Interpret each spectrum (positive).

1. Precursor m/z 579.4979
81.0683, 35%
83.0840, 54%
95.0853, 40% C7H11+
97.1000, 79% C7H13+
109.1004, 27% C8H13+
111.1177, 26%
123.1168, 29% C9H15+
135.1168, 38% C10H15+
137.1330, 23%
147.1187, 33%
151.1112, 26% C10H15O+
165.1255, 32%
179.1414, 42% C12H19O+
181.1572, 27% C12H21O+
183.1358, 22%
207.1734, 36% C14H23O+
245.2260, 100% C18H29+
263.2359, 79% C18H31O+
Call: Best ion formula, uncertain: C36H67O5+. Estimated probability 0.52. RT 509 s.
Candidates for C36H66O5 [M+H]+, with the chance of each: CCCCCCC(O)CC=CCCCCCCCC(=O)OC(CC=CCCCCCCCC(=O)O)CCCCCC (16%); CCCCCCC(O)CC=CCCCCCCCC(=O)OC(=O)CCCCCCCC=CCC(O)CCCCCC (7%); CCCCCCC(CC=CCCCCCCCC(=O)O)OC(CC=CCCCCCCCC(=O)O)CCCCCC (5%); 10-[(Z)-10-hydroxyoctadec-12-enoyl]oxyoctadec-12-enoic acid, CCCCCC=CCC(O)CCCCCCCCC(=O)OC(CC=CCCCCC)CCCCCCCCC(=O)O (3%); none of these (69%)

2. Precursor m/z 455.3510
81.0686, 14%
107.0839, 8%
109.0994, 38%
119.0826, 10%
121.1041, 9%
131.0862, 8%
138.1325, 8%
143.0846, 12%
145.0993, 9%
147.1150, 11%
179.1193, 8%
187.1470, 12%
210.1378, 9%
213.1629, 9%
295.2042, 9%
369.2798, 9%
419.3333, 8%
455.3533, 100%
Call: Small ions: 143.0846 C11H11+, 81.0686 C6H9+. RT 373 s.

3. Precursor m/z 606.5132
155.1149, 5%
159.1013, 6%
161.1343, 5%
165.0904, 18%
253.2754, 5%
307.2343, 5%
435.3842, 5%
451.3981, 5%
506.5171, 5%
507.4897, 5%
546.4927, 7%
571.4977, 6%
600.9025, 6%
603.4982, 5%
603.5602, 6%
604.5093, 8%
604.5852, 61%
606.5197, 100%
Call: Neutral losses: C2H4O2 to 546.4927. Small ions: 159.1013 C8H15O3+. RT 557 s.

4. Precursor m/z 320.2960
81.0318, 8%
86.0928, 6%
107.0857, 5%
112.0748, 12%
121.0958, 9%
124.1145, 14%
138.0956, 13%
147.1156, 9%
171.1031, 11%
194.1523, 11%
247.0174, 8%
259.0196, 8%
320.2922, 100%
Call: Best ion formula, uncertain: C21H38NO+. This scan alone may not settle the call. RT 442 s.

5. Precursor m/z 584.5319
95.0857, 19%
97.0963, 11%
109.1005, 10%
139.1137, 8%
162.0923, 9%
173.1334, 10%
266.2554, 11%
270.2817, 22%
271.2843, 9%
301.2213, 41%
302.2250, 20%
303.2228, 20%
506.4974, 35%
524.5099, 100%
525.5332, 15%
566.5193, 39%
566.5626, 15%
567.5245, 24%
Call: Neutral losses: H2O to 566.5193, C2H4O2 to 524.5099. Small ions: 109.1005 C8H13+, 95.0857 C7H11+. RT 557 s.

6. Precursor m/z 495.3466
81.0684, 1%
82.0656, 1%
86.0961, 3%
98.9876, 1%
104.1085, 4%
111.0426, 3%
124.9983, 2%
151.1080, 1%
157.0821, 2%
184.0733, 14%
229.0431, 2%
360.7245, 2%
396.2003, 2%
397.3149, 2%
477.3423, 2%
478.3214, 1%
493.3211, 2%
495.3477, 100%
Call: Small ions: 86.0961 C5H12N+, 82.0656 C5H8N+. RT 287 s.

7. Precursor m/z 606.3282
120.0796, 6% C8H10N+
126.0884, 7%
133.0746, 14% C8H9N2+
150.0876, 6%
157.0967, 9% C7H13N2O2+
168.0999, 15% C7H12N4O+•
226.1394, 8% C7H20N3O5+
229.1306, 17%
254.1323, 18% C8H20N3O6+
258.1532, 9%
289.1566, 17% C21H21O+
290.1544, 11%
299.1414, 7% C22H19O+
303.1312, 6%
347.1920, 7% C14H27N4O6+
464.2210, 9% C31H30NO3+ (C2H14N4O3 lost)
604.3042, 6%
606.3253, 100% precursor
Call: Best ion formula, uncertain: C33H44N5O6+. Estimated probability 0.57. RT 182 s.

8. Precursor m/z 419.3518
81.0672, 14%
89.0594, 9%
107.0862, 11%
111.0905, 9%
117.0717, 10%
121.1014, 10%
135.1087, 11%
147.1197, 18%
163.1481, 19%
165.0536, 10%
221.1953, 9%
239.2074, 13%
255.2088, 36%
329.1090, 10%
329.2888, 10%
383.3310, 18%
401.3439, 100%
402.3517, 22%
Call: The ion is C27H47O3+. RT 261 s.

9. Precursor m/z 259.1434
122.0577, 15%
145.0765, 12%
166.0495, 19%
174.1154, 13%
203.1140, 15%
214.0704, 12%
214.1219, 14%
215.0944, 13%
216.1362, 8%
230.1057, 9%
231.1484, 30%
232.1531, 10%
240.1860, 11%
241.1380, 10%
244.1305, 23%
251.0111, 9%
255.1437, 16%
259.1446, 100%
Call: Neutral losses: CO to 231.1484, HNCO to 216.1362, CH3NO to 214.1219. RT 200 s.

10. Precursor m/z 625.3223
124.0742, 12% C7H10NO+
126.0905, 34% C7H12NO+
136.0745, 17% C8H10NO+
148.0733, 36% C7H8N4+•
150.0909, 33% C9H12NO+
164.0706, 29% C9H10NO2+
182.0794, 35% C9H12NO3+
184.0959, 22% C9H14NO3+
214.1455, 16% C14H18N2+•
291.1705, 34% C16H23N2O3+
293.1842, 12% C16H25N2O3+
301.1527, 100% C17H21N2O3+
302.1556, 15%
319.1606, 14% C12H23N4O6+
482.2117, 15% C25H30N4O6+•
607.3174, 15%
608.3094, 15%
622.0275, 20%
Call: Best ion formula, uncertain: C33H45N4O8+. This spectrum alone may not be enough to confirm it. Estimated probability 0.67. RT 180 s.

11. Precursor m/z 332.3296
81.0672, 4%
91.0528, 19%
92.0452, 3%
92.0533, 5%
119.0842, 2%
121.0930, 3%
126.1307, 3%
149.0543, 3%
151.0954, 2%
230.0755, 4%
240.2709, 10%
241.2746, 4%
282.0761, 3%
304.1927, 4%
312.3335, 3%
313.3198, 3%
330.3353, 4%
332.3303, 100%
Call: [M]+ of C23H42N; a weak lead is Benzyl-dimethyl-tetradecylammonium, CCCCCCCCCCCCCC[N+](C)(C)Cc1ccccc1 or something close to it. RT 325 s.

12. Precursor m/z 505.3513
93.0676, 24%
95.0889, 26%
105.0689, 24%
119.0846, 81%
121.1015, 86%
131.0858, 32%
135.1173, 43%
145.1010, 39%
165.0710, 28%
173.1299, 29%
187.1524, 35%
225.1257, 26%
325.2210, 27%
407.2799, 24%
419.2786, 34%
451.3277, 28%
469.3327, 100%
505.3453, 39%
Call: The ion is C30H49O6+. RT 186 s.

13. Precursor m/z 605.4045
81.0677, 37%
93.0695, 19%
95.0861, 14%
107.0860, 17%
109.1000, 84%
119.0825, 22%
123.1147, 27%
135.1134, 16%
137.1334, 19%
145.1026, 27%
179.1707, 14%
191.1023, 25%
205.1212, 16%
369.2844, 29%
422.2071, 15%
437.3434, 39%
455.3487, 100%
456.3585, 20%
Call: The ion is C35H57O8+. RT 211 s.

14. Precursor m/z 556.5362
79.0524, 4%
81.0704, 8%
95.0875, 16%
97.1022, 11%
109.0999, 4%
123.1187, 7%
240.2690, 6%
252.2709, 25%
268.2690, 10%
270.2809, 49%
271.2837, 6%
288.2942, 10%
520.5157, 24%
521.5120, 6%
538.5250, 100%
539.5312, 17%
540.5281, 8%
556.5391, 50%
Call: Neutral losses: H2O to 538.5250. Small ions: 81.0704 C6H9+. RT 538 s.

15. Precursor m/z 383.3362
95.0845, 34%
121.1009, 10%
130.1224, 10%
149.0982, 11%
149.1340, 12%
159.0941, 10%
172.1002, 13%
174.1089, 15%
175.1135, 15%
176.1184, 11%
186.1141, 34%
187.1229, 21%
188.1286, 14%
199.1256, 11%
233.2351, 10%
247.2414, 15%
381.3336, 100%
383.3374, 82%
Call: Small ions: 130.1224 C7H16NO+, 121.1009 C9H13+, 95.0845 C7H11+. RT 528 s.

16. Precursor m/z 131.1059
75.0437, 14% C3H7O2+ (C4H8 lost)
83.0851, 9% C6H11+ (CH4O2 lost)
87.0196, 8%
87.0474, 11%
89.0594, 34%
90.0621, 12%
95.0856, 8% C7H11+ (2 H2O lost)
101.0592, 7% C5H9O2+ (C2H6 lost)
103.0767, 7%
104.0736, 6%
107.0658, 9%
113.9566, 5%
113.9627, 8%
131.1064, 100% precursor
Call: Ion C7H15O2+, likely [M+H]+ of C7H14O2; structure open. This scan alone may not settle the call. Estimated probability 0.80. RT 192 s.
Candidates for C7H14O2 [M+H]+, with the chance of each: pentyl acetate, CCCCCOC(C)=O (21%); Methyl hexanoate, CCCCCC(=O)OC (12%); Heptanoate, CCCCCCC(=O)O (8%); Propyl isobutyrate, CCCOC(=O)C(C)C (3%); propyl butanoate, CCCOC(=O)CCC (3%); none of these (53%)

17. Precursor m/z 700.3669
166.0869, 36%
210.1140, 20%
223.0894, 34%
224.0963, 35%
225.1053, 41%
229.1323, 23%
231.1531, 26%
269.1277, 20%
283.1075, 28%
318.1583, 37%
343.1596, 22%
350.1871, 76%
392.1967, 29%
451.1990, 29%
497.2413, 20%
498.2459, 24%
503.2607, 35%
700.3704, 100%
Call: Unassigned. RT 180 s.

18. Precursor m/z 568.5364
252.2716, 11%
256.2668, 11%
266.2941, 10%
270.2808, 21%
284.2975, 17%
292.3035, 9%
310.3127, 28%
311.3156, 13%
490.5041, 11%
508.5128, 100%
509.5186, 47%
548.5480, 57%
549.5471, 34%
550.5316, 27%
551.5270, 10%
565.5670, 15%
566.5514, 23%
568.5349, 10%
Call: Reads as inorganic or metal-containing ion. Estimated probability 0.80. RT 588 s.

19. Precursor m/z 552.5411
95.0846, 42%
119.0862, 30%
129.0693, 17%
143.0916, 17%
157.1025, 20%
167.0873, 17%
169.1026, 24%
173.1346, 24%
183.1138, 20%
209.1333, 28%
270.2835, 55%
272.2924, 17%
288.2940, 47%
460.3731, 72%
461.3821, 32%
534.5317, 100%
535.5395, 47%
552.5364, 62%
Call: Small ions: 143.0916 C5H11N4O+, 129.0693 C10H9+, 95.0846 C7H11+. RT 568 s.

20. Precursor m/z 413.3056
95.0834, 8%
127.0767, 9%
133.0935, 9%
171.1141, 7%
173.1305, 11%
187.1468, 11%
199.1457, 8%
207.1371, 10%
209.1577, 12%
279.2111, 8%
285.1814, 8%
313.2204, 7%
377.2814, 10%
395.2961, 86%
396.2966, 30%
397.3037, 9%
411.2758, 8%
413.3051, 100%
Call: Best ion formula, uncertain: C27H41O3+. RT 205 s.

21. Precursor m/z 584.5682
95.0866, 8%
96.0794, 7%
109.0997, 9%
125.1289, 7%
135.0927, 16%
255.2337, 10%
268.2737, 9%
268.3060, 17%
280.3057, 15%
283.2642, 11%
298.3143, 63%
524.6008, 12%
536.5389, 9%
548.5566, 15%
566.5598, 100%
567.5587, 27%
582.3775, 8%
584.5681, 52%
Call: Small ions: 109.0997 C8H13+, 96.0794 C6H10N+. RT 576 s.

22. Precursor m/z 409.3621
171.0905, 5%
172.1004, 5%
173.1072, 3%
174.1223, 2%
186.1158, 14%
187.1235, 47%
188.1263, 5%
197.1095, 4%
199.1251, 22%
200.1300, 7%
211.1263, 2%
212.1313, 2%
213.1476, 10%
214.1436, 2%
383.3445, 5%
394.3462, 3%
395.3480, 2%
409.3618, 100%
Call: Small ions: 174.1223 C7H16N3O2+, 171.0905 C11H11N2+. RT 566 s.

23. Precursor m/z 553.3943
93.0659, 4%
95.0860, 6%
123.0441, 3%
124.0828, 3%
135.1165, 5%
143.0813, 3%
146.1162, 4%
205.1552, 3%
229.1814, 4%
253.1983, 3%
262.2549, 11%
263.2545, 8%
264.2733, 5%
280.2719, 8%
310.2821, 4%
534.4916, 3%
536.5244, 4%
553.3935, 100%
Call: Small ions: 135.1165 C10H15+, 123.0441 C7H7O2+, 95.0860 C7H11+. RT 533 s.

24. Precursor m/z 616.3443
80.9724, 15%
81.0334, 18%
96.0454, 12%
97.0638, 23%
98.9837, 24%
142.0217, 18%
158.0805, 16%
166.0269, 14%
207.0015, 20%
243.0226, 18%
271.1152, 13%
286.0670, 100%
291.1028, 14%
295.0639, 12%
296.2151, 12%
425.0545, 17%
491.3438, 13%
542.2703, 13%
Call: Small ions: 158.0805 C7H12NO3+, 81.0334 C5H5O+. RT 269 s.

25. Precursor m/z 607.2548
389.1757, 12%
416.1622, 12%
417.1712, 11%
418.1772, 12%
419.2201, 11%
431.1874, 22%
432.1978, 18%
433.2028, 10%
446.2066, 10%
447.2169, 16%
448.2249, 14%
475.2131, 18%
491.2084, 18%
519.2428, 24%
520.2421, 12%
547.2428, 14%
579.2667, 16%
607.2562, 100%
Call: Neutral losses: C5H8O4 to 475.2131. RT 361 s.

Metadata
Source: Homo sapiens
Instrument: maXis
Sample: clinical group: healthy; material: feces; method: reverse phase C18, ESI positive, maXis II; extract: methanol-water (1:1)
Data set: twin study
